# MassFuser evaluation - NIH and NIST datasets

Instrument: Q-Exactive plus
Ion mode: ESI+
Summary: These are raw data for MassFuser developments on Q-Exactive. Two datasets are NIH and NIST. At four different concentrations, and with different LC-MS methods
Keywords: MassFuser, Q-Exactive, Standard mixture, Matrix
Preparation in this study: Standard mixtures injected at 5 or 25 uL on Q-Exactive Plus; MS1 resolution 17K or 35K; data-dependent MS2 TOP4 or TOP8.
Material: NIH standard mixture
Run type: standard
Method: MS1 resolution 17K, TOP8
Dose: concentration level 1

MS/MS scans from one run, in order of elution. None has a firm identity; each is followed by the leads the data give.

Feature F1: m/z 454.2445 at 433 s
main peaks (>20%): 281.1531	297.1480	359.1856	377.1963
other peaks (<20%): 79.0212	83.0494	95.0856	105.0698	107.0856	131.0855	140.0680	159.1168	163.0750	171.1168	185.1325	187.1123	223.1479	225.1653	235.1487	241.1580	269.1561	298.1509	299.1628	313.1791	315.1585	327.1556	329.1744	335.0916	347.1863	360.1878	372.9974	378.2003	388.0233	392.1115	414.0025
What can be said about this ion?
C23H36NO8+; most likely C23H32O8 as [M+NH4]+. No structure assigned. Estimated probability 0.89.
Peak formulas, by exact mass: 377.1963 C21H29O6+ (loss of C2H7NO2) | 359.1856 C21H27O5+ (loss of C2H9NO3) | 347.1863 C20H27O5+ | 329.1744 C20H25O4+ | 241.1580 C17H21O+ | 235.1487 C18H19+ | 223.1479 C17H19+ | 185.1325 C14H17+ | 171.1168 C13H15+ | 95.0856 C7H11+ | 83.0494 C5H7O+

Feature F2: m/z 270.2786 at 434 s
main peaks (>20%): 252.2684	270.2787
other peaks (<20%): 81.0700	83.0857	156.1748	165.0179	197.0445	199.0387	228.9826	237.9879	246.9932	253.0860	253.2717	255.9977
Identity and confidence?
Best ion formula, uncertain: C17H36NO+. The call may need more than this one scan. Estimated probability 0.55.
Peak formulas, by exact mass: 270.2787 C17H36NO+ (precursor) | 252.2684 C17H34N+ (loss of H2O) | 156.1748 C10H22N+ | 81.0700 C6H9+
Chance of each structure for C17H35NO [M+H]+: 0.07 N-octylnonanamide, CCCCCCCCNC(=O)CCCCCCCC | 0.05 N-(2-ethylhexyl)-3,5,5-trimethylhexanamide, CCCCC(CC)CNC(=O)CC(C)CC(C)(C)C | 0.03 7-methyl-N-octyloctanamide, CCCCCCCCNC(=O)CCCCCC(C)C | 0.85 none of these

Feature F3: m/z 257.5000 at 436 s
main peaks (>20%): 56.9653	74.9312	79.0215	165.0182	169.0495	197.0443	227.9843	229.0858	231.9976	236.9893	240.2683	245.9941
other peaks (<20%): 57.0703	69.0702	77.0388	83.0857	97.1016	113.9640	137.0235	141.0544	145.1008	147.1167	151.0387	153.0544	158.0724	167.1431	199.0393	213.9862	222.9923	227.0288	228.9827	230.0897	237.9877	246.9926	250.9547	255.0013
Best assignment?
Small ions: 57.0703 C4H9+. No formula scored well. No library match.

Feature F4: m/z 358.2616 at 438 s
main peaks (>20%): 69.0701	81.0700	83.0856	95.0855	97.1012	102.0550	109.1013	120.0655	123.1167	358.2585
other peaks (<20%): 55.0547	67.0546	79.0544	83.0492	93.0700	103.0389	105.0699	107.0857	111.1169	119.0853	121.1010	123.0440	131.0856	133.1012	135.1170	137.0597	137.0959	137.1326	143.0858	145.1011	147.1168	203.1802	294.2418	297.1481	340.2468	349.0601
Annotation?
Best ion formula, uncertain: C19H36NO5+. Estimated probability 0.77.
Peak formulas, by exact mass: 358.2585 C19H36NO5+ (precursor) | 340.2468 C19H34NO4+ (loss of H2O) | 294.2418 C18H32NO2+ (loss of CH2O2 + H2O) | 147.1168 C11H15+ | 145.1011 C11H13+ | 143.0858 C11H11+ | 137.1326 C10H17+ | 137.0959 C9H13O+ | 137.0597 C8H9O2+ | 135.1170 C10H15+ | 133.1012 C10H13+ | 131.0856 C10H11+ | 123.1167 C9H15+ | 123.0440 C7H7O2+ | 121.1010 C9H13+ | 120.0655 C4H10NO3+ | 119.0853 C9H11+ | 111.1169 C8H15+ | 109.1013 C8H13+ | 107.0857 C8H11+ | 105.0699 C8H9+ | 103.0389 C4H7O3+ | 102.0550 C4H8NO2+ | 97.1012 C7H13+ | 95.0855 C7H11+ | 93.0700 C7H9+ | 83.0856 C6H11+ | 83.0492 C5H7O+ | 81.0700 C6H9+ | 79.0544 C6H7+ | 69.0701 C5H9+ | 67.0546 C5H7+ | 55.0547 C4H7+

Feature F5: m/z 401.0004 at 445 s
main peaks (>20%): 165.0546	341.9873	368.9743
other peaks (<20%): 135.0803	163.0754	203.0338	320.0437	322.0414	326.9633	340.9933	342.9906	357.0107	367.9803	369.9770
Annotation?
Neutral losses: CH4O to 368.9743, CO2 to 357.0107. No formula scored well. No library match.

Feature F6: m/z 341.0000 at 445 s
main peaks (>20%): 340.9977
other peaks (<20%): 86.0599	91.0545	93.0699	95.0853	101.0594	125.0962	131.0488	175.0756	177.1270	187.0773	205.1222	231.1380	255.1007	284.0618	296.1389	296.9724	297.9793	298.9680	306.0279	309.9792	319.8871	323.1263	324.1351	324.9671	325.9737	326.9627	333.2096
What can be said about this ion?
Small ions: 125.0962 C8H13O+, 95.0853 C7H11+, 93.0699 C7H9+, 91.0545 C7H7+, 86.0599 C4H8NO+. No formula scored well. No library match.

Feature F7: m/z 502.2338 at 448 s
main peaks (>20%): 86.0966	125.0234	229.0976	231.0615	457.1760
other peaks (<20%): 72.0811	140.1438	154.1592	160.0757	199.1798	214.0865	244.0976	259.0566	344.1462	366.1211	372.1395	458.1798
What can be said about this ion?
Neutral losses: C2H7N to 457.1760. Small ions: 154.1592 C10H20N+, 125.0234 C6H5O3+, 86.0966 C5H12N+, 72.0811 C4H10N+. No formula scored well. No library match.

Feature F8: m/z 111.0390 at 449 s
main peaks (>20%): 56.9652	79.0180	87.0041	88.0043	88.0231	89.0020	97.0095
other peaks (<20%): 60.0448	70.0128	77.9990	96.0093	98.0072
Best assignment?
Small ions: 60.0448 C2H6NO+. No formula scored well. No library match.

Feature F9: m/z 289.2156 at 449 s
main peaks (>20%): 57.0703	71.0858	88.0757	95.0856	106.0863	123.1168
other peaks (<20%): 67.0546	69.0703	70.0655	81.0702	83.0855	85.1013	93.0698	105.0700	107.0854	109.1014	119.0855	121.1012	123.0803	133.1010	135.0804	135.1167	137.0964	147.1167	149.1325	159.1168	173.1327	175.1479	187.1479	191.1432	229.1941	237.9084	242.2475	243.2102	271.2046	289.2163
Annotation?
Small ions: 173.1327 C13H17+, 159.1168 C12H15+, 149.1325 C11H17+, 147.1167 C11H15+, 137.0964 C9H13O+, 135.1167 C10H15+, 133.1010 C10H13+, 123.1168 C9H15+, 121.1012 C9H13+, 119.0855 C9H11+, 109.1014 C8H13+, 107.0854 C8H11+, 105.0700 C8H9+, 95.0856 C7H11+, 93.0698 C7H9+, 88.0757 C4H10NO+, 85.1013 C6H13+, 83.0855 C6H11+, 81.0702 C6H9+, 71.0858 C5H11+, 70.0655 C4H8N+, 69.0703 C5H9+, 67.0546 C5H7+, 57.0703 C4H9+. No formula scored well. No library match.

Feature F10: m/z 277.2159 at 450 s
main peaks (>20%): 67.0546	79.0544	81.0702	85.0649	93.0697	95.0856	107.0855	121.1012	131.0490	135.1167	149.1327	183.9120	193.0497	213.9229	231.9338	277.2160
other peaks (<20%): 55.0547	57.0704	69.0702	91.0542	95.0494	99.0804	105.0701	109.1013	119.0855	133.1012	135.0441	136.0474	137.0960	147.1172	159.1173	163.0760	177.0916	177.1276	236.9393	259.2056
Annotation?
Composition C18H29O2+; not identified further. Estimated probability 1.00.
Peak formulas, by exact mass: 277.2160 C18H29O2+ (precursor) | 259.2056 C18H27O+ (loss of H2O) | 177.1276 C12H17O+ | 177.0916 C11H13O2+ | 163.0760 C10H11O2+ | 159.1173 C12H15+ | 149.1327 C11H17+ | 147.1172 C11H15+ | 137.0960 C9H13O+ | 135.1167 C10H15+ | 135.0441 C8H7O2+ | 133.1012 C10H13+ | 131.0490 C9H7O+ | 121.1012 C9H13+ | 119.0855 C9H11+ | 109.1013 C8H13+ | 107.0855 C8H11+ | 105.0701 C8H9+ | 99.0804 C6H11O+ | 95.0856 C7H11+ | 95.0494 C6H7O+ | 93.0697 C7H9+ | 91.0542 C7H7+ | 85.0649 C5H9O+ | 81.0702 C6H9+ | 79.0544 C6H7+ | 69.0702 C5H9+ | 67.0546 C5H7+ | 57.0704 C4H9+ | 55.0547 C4H7+

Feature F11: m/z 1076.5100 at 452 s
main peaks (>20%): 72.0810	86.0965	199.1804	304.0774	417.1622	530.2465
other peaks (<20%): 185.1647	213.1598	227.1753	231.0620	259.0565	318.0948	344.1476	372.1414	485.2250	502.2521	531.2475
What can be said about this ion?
Small ions: 86.0965 C5H12N+, 72.0810 C4H10N+. No formula scored well. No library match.

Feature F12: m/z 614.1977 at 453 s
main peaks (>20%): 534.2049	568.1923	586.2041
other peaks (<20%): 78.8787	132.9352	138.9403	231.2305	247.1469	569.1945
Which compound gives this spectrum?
Neutral losses: CO to 586.2041, CH2O2 to 568.1923. No formula scored well. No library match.

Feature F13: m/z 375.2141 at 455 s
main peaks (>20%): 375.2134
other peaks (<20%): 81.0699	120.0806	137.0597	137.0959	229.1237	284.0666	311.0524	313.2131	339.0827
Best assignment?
Small ions: 120.0806 C8H10N+, 81.0699 C6H9+. No formula scored well. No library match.

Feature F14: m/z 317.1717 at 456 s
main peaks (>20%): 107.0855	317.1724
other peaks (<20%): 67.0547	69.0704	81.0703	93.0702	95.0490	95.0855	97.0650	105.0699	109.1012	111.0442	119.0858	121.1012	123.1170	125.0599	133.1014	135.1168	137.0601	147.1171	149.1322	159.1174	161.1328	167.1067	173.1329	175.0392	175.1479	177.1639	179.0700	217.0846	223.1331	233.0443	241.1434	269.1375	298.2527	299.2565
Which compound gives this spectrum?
Best ion formula, uncertain: C17H26NaO4+. Estimated probability 0.84.
Peak formulas, by exact mass: 317.1724 C17H26NaO4+ (precursor) | 241.1434 C13H21O4+ (loss of C4H5Na) | 223.1331 C13H19O3+ (loss of C4H7NaO) | 217.0846 C11H14NaO3+ | 179.0700 C10H11O3+ | 177.1639 C13H21+ | 175.1479 C13H19+ | 173.1329 C13H17+ | 167.1067 C10H15O2+ | 161.1328 C12H17+ | 159.1174 C12H15+ | 149.1322 C11H17+ | 147.1171 C11H15+ | 137.0601 C8H9O2+ | 135.1168 C10H15+ | 133.1014 C10H13+ | 125.0599 C7H9O2+ | 123.1170 C9H15+ | 121.1012 C9H13+ | 119.0858 C9H11+ | 111.0442 C6H7O2+ | 109.1012 C8H13+ | 107.0855 C8H11+ | 105.0699 C8H9+ | 97.0650 C6H9O+ | 95.0855 C7H11+ | 95.0490 C6H7O+ | 93.0702 C7H9+ | 81.0703 C6H9+ | 69.0704 C5H9+ | 67.0547 C5H7+
Chance of each structure for C17H26O4 [M+Na]+: 0.28 Embelin, CCCCCCCCCCCC1=C(O)C(=O)C=C(O)C1=O | 0.72 none of these

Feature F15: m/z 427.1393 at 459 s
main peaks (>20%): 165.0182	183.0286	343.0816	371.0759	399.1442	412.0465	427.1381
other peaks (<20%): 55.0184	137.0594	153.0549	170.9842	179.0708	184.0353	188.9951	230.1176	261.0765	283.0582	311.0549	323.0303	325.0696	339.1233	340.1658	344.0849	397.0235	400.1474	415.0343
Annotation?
Neutral losses: CO to 399.1442, C4H8 to 371.0759. Small ions: 153.0549 C8H9O3+. No formula scored well. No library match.

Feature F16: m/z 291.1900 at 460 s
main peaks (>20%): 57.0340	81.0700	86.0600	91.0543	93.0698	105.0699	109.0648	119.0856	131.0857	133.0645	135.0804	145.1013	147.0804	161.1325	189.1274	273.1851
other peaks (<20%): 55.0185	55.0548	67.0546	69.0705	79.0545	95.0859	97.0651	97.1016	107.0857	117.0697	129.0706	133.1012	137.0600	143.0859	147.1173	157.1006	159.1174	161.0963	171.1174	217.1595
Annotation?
Small ions: 171.1174 C13H15+, 161.1325 C12H17+, 159.1174 C12H15+, 157.1006 C12H13+, 147.1173 C11H15+, 145.1013 C11H13+, 143.0859 C11H11+, 133.1012 C10H13+, 131.0857 C10H11+, 129.0706 C10H9+, 119.0856 C9H11+, 117.0697 C9H9+, 107.0857 C8H11+, 105.0699 C8H9+, 97.1016 C7H13+, 97.0651 C6H9O+, 95.0859 C7H11+, 93.0698 C7H9+, 91.0543 C7H7+, 86.0600 C4H8NO+, 81.0700 C6H9+, 79.0545 C6H7+, 69.0705 C5H9+, 67.0546 C5H7+, 57.0340 C3H5O+, 55.0548 C4H7+, 55.0185 C3H3O+. Ranked ion formulas (unconfirmed): C13H27N2O5+ 0.08. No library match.
